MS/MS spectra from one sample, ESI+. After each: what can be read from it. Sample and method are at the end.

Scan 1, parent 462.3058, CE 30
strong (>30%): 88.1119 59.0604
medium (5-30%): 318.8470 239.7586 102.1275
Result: Small ions: 102.1275 C6H16N+, 88.1119 C5H14N+, 59.0604 C2H7N2+. Observed at 26.4 min.

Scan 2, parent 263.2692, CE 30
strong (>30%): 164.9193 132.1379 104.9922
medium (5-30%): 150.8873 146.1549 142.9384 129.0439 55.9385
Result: Ion formula probably C14H35N2O2+. This scan alone may not settle the call. Some main peaks are unassigned, so the spectrum may be mixed. The spectrum may be mixed. Observed at 26.4 min.

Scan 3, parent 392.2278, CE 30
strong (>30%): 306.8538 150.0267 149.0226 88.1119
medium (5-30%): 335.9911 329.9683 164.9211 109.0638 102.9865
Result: Small ions: 149.0226 C8H5O3+, 88.1119 C5H14N+. Possible markers: 149.0226 (phthalate). The spectrum may be mixed. Observed at 26.4 min.

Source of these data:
Sample origin: Caenorhabditis elegans
Acquired on: Thermo Orbitrap ID-X Tribrid
Sample: medium: NGM plates with OP50, 51 mM NaCl; genotype: wild type; material: whole worms (day 1 adults); method: positive mode lipidomics, C18; time: day 1 adult; sample source: C.Elegans tissue
Project: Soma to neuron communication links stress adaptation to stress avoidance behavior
